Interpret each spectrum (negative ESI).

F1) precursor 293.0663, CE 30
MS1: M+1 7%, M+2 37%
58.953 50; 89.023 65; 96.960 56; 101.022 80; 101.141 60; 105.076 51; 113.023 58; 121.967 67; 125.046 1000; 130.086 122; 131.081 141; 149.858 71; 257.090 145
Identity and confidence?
Losses from the precursor: HCl to 257.090. Low-mass fragments fit 89.023 C3H5O3-. Formula: undetermined. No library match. It comes off at 130 s.

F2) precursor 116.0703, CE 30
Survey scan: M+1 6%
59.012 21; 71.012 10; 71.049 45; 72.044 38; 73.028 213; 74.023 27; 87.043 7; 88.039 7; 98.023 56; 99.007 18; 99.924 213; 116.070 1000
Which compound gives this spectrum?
Losses from the precursor: C3H6 to 74.023, CH3NO to 71.049. C5H10NO2-; most likely C5H11NO2 as [M-H]-. No structure assigned. Confidence 0.97. It comes off at 131 s.
Candidates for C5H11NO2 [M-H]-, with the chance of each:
- Norvaline, CCCC(N)C(=O)O 7%
- VALINE, CC(C)C(N)C(=O)O 5%
- not listed 88%

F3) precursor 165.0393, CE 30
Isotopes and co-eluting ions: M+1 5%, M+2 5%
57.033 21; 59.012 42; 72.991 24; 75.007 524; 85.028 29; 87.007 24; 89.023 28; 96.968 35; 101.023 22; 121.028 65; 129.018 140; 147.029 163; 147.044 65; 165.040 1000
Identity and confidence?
Losses from the precursor: H2O to 147.029, 2 H2O to 129.018. Tentatively Xylonic acid, O=C(O)C(O)C(O)C(O)CO or a related isomer (C5H10O6, [M-H]-). Likely class: Organooxygen compounds. Confidence 0.51. It comes off at 131 s.
Candidates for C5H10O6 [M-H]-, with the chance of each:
- Xylonic acid, O=C(O)C(O)C(O)C(O)CO 46%
- not listed 54%

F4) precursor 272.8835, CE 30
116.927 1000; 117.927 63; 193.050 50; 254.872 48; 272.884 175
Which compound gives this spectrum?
Reads as inorganic or metal-containing ion. Confidence 0.80. It comes off at 131 s.

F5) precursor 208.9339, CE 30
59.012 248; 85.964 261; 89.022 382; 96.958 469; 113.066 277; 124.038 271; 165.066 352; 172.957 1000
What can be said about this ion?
Losses from the precursor: HCl to 172.957. Formula: undetermined. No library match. It comes off at 132 s.

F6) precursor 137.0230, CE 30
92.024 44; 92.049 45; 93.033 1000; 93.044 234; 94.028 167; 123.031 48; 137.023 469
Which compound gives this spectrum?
Losses from the precursor: CO2 to 93.033. Tentative formulas, best first: C7H5O3- 0.56. Top candidate: [M-H]- of C7H6O3. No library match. The spectrum may be mixed. It comes off at 132 s.

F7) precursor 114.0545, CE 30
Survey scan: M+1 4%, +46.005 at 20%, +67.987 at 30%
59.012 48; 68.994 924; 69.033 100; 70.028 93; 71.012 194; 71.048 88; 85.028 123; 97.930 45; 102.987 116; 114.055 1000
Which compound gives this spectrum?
Losses from the precursor: CH3NO to 69.033. C5H8NO2-; most likely C5H9NO2 as [M-H]-. No structure assigned. It comes off at 133 s.

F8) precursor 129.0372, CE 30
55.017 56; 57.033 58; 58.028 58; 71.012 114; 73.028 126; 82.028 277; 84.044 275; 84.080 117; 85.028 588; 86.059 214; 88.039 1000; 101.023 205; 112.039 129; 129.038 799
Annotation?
C5H6NO3-; most likely C5H7NO3 as [M-H]-. No structure assigned. The selected precursor is its M+1 isotope peak. Confidence 0.77. The spectrum may be mixed. It comes off at 133 s.

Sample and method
Sample origin: Mus musculus
Acquired on: Thermo Q Exactive Orbitrap
Time: day 21 after surgery
Treatment: unilateral ischemia-reperfusion (UIR)
Strain: C57BL/6
Material: kidney
Method: negative mode
Study: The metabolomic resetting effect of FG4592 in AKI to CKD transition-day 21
